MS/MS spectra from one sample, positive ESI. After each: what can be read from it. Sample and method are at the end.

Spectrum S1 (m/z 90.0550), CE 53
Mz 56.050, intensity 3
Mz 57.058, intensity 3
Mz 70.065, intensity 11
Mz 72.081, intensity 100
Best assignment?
Composition C3H8NO2+; not identified further. Some main peaks are unassigned, so the spectrum may be mixed. Retention time: 17.2 min.

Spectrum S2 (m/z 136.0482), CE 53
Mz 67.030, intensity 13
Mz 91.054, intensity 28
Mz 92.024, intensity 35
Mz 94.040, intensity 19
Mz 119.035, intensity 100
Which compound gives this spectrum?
Composition C4H7N3NaO+; not identified further. This ion alone may not settle the call. The spectrum may be mixed. Retention time: 17.2 min.

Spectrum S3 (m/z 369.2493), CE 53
Mz 52.959, intensity 3
Mz 56.050, intensity 4, ann C3H6N+
Mz 57.070, intensity 2
Mz 58.066, intensity 77, ann C3H8N+
Mz 70.065, intensity 15, ann C4H8N+
Mz 84.081, intensity 47, ann C5H10N+
Mz 92.000, intensity 3
Mz 92.004, intensity 8
Mz 116.107, intensity 6, ann C6H14NO+
Mz 128.107, intensity 7, ann C7H14NO+
Mz 191.179, intensity 3, ann C14H23+
Mz 241.154, intensity 15, ann C12H21N2O3+
Mz 264.897, intensity 3
Mz 369.250, intensity 100, ann precursor
Best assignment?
Best ion formula, uncertain: C18H33N4O4+. Estimated probability 0.77. Retention time: 17.1 min.

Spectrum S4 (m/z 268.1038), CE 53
Mz 92.002, intensity 4
Mz 94.040, intensity 4, ann C4H4N3+
Mz 119.035, intensity 14, ann C5H3N4+
Mz 136.062, intensity 100, ann C5H6N5+ protonated adenine
Mz 137.046, intensity 6, ann C5H5N4O+
Mz 268.104, intensity 15, ann precursor
Which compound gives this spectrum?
[M+H]+ of C10H13N5O4, probably Adenosine, Nc1ncnc2c1ncn2C1OC(CO)C(O)C1O. Estimated probability 0.84. Retention time: 17.2 min.
Ranked candidates for C10H13N5O4 [M+H]+: Adenosine, Nc1ncnc2c1ncn2C1OC(CO)C(O)C1O (0.84) | other (0.16)

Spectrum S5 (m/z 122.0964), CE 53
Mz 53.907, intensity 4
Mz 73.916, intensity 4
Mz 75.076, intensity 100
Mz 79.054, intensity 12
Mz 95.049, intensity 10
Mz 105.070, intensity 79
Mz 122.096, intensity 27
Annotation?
Composition C8H12N+; not identified further. The spectrum may be mixed. Retention time: 17.1 min.

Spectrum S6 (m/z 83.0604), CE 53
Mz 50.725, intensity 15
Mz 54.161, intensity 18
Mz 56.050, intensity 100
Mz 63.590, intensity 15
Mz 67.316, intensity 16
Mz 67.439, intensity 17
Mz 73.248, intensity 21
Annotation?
Composition C4H7N2+; not identified further. A better scan would help confirm this. Some main peaks are unassigned, so the spectrum may be mixed. Retention time: 17.1 min.

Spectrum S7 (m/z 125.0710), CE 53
Mz 60.057, intensity 54
Mz 69.045, intensity 18, ann C3H5N2+
Mz 78.067, intensity 35
Mz 80.050, intensity 26, ann C5H6N+
Mz 84.045, intensity 39, ann C4H6NO+
Mz 96.069, intensity 20
Mz 97.077, intensity 29, ann C5H9N2+
Mz 125.071, intensity 100, ann precursor
Annotation?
Best ion formula, uncertain: C6H9N2O+. Estimated probability 0.73. Retention time: 17.1 min.

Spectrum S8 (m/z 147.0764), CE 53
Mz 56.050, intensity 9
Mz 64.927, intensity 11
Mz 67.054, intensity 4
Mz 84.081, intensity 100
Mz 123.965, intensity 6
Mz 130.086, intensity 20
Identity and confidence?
Composition C5H11N2O3+; not identified further. The spectrum may be mixed. Retention time: 17.1 min.

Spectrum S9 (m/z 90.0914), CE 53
Mz 56.050, intensity 3
Mz 57.058, intensity 3
Mz 70.065, intensity 10
Mz 72.081, intensity 100, ann C4H10N+
Mz 90.091, intensity 56, ann precursor
Identity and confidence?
[M+H]+ of C4H11NO, probably Dimethylethanolamine, CN(C)CCO. Estimated probability 0.77. The spectrum may be mixed. Retention time: 17.1 min.
Ranked candidates for C4H11NO [M+H]+: Dimethylethanolamine, CN(C)CCO (0.77) | other (0.23)

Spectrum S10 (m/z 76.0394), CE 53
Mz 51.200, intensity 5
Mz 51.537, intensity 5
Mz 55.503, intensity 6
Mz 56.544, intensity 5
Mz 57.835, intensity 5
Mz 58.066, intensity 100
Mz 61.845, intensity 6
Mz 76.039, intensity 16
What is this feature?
Composition C2H6NO2+; not identified further. A better scan would help confirm this. Some main peaks are unassigned, so the spectrum may be mixed. Retention time: 17.1 min.

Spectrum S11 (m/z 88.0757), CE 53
Mz 70.065, intensity 35, ann C4H8N+
Mz 71.013, intensity 16
Mz 77.981, intensity 2
Mz 88.076, intensity 100, ann precursor
Best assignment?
Ion C4H10NO+, likely [M+H]+ of C4H9NO; structure open. Estimated probability 0.77. Retention time: 17.1 min.
Ranked candidates for C4H9NO [M+H]+: 2-(1-Aziridinyl)ethanol, OCCN1CC1 (0.26) | 3-aminobut-3-en-2-ol, C=C(N)C(C)O (0.05) | (1-methylaziridin-2-yl)methanol, CN1CC1CO (0.03) | other (0.66)

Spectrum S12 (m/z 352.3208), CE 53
Mz 51.070, intensity 3
Mz 55.055, intensity 9, ann C4H7+
Mz 63.044, intensity 3
Mz 67.054, intensity 30, ann C5H7+
Mz 69.070, intensity 5, ann C5H9+
Mz 70.065, intensity 15, ann C4H8N+
Mz 72.081, intensity 89, ann C4H10N+
Mz 79.054, intensity 5, ann C6H7+
Mz 81.070, intensity 18, ann C6H9+
Mz 90.092, intensity 21, ann C4H12NO+
Mz 95.085, intensity 4, ann C7H11+
Mz 107.852, intensity 4
Mz 114.066, intensity 28
Mz 137.138, intensity 4
Mz 153.896, intensity 5
Mz 242.985, intensity 4
Mz 282.334, intensity 4
Mz 352.322, intensity 100, ann precursor
Which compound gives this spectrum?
Tentatively 2-(dimethylamino)ethyl (9Z,12Z)-octadeca-9,12-dienoate, CCCCCC=CCC=CCCCCCCCC(=O)OCCN(C)C or a related isomer (C22H41NO2, [M+H]+). Estimated probability 0.55. Retention time: 17.2 min.
Ranked candidates for C22H41NO2 [M+H]+: 2-(dimethylamino)ethyl (9Z,12Z)-octadeca-9,12-dienoate, CCCCCC=CCC=CCCCCCCCC(=O)OCCN(C)C (0.55) | N-(1-hydroxybutan-2-yl)octadeca-9,12-dienamide, CCCCCC=CCC=CCCCCCCCC(=O)NC(CC)CO (0.05) | other (0.40)

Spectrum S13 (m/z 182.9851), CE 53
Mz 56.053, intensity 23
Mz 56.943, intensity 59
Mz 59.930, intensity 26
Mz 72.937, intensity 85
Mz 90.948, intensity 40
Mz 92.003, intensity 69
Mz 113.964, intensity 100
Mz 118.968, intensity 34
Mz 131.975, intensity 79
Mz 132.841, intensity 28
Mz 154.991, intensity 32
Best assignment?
Reads as inorganic or metal-containing ion. Estimated probability 0.80. Retention time: 17.1 min.

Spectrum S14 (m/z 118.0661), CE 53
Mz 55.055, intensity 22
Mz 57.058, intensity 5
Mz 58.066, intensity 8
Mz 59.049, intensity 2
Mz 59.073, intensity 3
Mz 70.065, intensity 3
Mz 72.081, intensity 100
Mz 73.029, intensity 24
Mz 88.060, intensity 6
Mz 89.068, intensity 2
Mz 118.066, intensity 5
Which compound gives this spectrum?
No confident formula. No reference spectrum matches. The spectrum may be mixed. Retention time: 17.1 min.

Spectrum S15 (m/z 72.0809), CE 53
Mz 55.054, intensity 6, ann C4H7+
Mz 56.050, intensity 3, ann C3H6N+
Mz 57.058, intensity 13
Mz 70.065, intensity 5
Mz 72.081, intensity 100, ann precursor
Identity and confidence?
Composition C4H10N+; not identified further. Estimated probability 1.00. Retention time: 17.2 min.

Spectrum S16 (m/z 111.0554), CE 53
Mz 56.050, intensity 4, ann C3H6N+
Mz 70.065, intensity 7
Mz 81.045, intensity 12, ann C4H5N2+
Mz 82.053, intensity 77
Mz 83.060, intensity 55, ann C4H7N2+
Mz 111.055, intensity 100, ann precursor
Annotation?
[M+H]+ of C5H6N2O, probably Imidazole-4-acetaldehyde, O=CCc1c[nH]cn1. Estimated probability 0.82. Retention time: 17.2 min.
Ranked candidates for C5H6N2O [M+H]+: Imidazole-4-acetaldehyde, O=CCc1c[nH]cn1 (0.82) | other (0.18)

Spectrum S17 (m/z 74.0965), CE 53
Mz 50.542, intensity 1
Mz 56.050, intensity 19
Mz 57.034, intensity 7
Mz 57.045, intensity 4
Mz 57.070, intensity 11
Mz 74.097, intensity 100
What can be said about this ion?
Best ion formula, uncertain: C4H12N+. Retention time: 17.2 min.

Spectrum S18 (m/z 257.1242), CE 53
Mz 56.050, intensity 16, ann C3H6N+
Mz 57.034, intensity 3
Mz 68.050, intensity 3
Mz 70.065, intensity 3
Mz 74.060, intensity 15, ann C3H8NO+
Mz 81.045, intensity 4, ann C4H5N2+
Mz 82.052, intensity 6
Mz 83.060, intensity 36, ann C4H7N2+
Mz 93.045, intensity 23, ann C5H5N2+
Mz 95.060, intensity 10, ann C5H7N2+
Mz 110.071, intensity 100, ann C5H8N3+
Mz 120.145, intensity 2
Mz 122.071, intensity 5, ann C6H8N3+
Mz 156.077, intensity 46, ann C6H10N3O2+
Mz 167.093, intensity 3
Mz 189.019, intensity 2
Mz 195.088, intensity 4, ann C8H11N4O2+
Mz 230.100, intensity 3
Mz 239.114, intensity 19, ann C10H15N4O3+
Mz 257.125, intensity 38, ann precursor
Annotation?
Likely Thr-His, CC(O)C(N)C(=O)NC(Cc1cnc[nH]1)C(=O)O or a close isomer (C10H16N4O4, [M+H]+). Estimated probability 0.71. Retention time: 17.2 min.
Ranked candidates for C10H16N4O4 [M+H]+: Thr-His, CC(O)C(N)C(=O)NC(Cc1cnc[nH]1)C(=O)O (0.71) | other (0.29)

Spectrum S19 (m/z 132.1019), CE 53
Mz 68.050, intensity 3
Mz 69.070, intensity 7, ann C5H9+
Mz 72.081, intensity 2
Mz 86.060, intensity 4, ann C4H8NO+
Mz 86.097, intensity 100, ann C5H12N+
Mz 90.055, intensity 9, ann C3H8NO2+
Mz 132.102, intensity 4, ann precursor
Best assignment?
Tentatively Leucine, CC(C)CC(N)C(=O)O or a related isomer (C6H13NO2, [M+H]+). Estimated probability 0.54. Retention time: 17.1 min.
Ranked candidates for C6H13NO2 [M+H]+: Leucine, CC(C)CC(N)C(=O)O (0.54) | Isoleucine, CCC(C)C(N)C(=O)O (0.06) | other (0.40)

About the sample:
Organism or sample type: Mus musculus
MS platform: Thermo Q Exactive Orbitrap
Sample metadata: treatment: vehicle (saline); time: 4 h after injection; material: duodenum intestinal content; treatment group: Vehicle; sample source: Intestinal content; chromatography: HILIC; Merck SeQuant ZIC-HILIC (150 x 2.1 mm, 5 µm)
Study: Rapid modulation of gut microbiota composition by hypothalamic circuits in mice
